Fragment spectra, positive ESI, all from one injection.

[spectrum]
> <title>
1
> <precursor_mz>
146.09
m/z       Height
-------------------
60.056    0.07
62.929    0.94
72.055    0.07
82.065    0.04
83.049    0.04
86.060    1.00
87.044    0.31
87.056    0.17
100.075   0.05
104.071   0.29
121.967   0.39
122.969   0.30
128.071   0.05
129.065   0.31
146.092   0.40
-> Low-mass fragments fit 72.055 C2H6N3+. Eluted at 603 s.

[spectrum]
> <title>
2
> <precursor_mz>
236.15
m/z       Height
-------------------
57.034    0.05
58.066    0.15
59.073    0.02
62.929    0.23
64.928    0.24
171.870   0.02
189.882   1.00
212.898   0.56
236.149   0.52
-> Likely inorganic or metal-containing ion. Eluted at 603 s.

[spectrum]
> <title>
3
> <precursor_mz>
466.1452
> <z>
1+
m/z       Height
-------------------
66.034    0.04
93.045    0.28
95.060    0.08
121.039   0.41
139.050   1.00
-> Low-mass fragments fit 139.050 C6H7N2O2+, 95.060 C5H7N2+, 93.045 C5H5N2+. Eluted at 605 s.

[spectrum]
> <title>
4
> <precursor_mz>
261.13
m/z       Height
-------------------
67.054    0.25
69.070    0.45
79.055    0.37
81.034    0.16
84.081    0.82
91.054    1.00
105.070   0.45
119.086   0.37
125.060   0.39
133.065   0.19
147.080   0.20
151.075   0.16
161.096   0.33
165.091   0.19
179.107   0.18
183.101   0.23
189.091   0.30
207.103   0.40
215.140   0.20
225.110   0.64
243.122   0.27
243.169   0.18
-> Low-mass fragments fit 105.070 C8H9+, 91.054 C7H7+, 69.070 C5H9+. Eluted at 615 s.

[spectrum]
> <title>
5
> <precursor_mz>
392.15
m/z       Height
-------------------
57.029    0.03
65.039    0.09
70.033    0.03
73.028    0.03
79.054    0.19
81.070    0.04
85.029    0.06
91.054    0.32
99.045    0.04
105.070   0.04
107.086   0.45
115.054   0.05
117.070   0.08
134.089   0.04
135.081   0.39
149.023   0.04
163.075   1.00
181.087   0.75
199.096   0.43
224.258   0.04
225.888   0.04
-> Low-mass fragments fit 135.081 C9H11O+, 107.086 C8H11+, 91.054 C7H7+. Eluted at 616 s.

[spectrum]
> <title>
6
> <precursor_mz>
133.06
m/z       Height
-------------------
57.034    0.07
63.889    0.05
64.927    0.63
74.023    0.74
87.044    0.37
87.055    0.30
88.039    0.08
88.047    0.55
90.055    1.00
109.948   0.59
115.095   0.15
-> Low-mass fragments fit 90.055 C3H8NO2+, 87.044 C4H7O2+, 74.023 C2H4NO2+. Eluted at 619 s.

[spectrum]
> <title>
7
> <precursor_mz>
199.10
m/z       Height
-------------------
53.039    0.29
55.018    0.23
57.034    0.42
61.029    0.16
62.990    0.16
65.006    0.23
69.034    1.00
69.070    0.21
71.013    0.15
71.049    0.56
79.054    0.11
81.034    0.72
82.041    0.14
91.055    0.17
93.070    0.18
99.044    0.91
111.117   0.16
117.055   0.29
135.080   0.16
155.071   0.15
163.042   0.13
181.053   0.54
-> Low-mass fragments fit 93.070 C7H9+, 69.070 C5H9+, 53.039 C4H5+. Eluted at 621 s.

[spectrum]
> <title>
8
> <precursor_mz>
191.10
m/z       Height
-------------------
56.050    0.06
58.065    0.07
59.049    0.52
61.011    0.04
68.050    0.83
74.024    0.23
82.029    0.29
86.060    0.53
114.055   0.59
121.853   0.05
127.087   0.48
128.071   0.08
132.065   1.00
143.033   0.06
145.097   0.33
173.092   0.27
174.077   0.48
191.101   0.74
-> Not annotated. Eluted at 621 s.

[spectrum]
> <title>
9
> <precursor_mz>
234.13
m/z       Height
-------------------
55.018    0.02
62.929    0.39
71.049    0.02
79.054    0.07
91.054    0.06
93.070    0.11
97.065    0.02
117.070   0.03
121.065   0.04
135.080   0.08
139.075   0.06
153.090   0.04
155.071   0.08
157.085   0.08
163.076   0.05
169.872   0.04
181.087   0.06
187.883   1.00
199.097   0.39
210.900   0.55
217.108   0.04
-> Likely inorganic or metal-containing ion. Eluted at 621 s.

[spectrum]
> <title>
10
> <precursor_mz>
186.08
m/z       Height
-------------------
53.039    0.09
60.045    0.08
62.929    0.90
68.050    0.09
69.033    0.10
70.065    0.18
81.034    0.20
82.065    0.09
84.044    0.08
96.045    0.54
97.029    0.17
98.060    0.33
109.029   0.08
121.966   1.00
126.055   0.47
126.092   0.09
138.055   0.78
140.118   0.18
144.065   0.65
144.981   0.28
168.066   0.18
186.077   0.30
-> Low-mass fragments fit 70.065 C4H8N+, 68.050 C4H6N+, 53.039 C4H5+. Eluted at 623 s.

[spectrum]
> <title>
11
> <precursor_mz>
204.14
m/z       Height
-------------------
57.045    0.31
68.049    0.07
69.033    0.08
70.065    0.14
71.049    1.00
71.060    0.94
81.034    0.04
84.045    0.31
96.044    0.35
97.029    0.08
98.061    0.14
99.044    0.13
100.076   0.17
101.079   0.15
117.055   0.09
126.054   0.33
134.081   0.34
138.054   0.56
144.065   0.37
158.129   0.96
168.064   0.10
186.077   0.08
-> Low-mass fragments fit 96.044 C5H6NO+, 84.045 C4H6NO+, 71.049 C4H7O+. Eluted at 623 s.

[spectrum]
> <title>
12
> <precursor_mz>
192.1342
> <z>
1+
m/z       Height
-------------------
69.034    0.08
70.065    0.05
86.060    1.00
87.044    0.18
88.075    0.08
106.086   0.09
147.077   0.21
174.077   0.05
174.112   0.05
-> Low-mass fragments fit 147.077 C5H11N2O3+, 87.044 C4H7O2+, 86.060 C4H8NO+. Eluted at 624 s.

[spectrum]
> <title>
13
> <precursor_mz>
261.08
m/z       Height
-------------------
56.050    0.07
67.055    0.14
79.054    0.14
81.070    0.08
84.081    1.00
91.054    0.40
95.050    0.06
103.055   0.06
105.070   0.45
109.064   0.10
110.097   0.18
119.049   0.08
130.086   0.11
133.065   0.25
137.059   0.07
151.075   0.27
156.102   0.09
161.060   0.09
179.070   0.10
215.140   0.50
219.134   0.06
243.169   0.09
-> Low-mass fragments fit 105.070 C8H9+, 91.054 C7H7+, 79.054 C6H7+. Eluted at 624 s.

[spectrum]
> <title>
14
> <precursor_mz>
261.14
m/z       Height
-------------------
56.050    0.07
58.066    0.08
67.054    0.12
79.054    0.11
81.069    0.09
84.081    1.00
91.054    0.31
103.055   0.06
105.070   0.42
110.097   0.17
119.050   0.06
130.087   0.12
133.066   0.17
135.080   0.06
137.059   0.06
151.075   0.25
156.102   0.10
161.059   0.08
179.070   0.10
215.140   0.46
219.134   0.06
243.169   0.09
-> Low-mass fragments fit 105.070 C8H9+, 91.054 C7H7+, 84.081 C5H10N+. Eluted at 624 s.

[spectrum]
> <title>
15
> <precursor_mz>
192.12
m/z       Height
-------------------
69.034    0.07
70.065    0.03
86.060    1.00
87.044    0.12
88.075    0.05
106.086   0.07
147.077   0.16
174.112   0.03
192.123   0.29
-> Not annotated. Eluted at 626 s.

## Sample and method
Source: Homo sapiens
MS platform: Q Exactive
Run details: material: urine; method: pHILIC, Q Exactive, positive mode MS/MS; extract: chloroform/methanol/water (1:3:1); clinical group: resistant hypertension patients; smoking: Smoker
Study: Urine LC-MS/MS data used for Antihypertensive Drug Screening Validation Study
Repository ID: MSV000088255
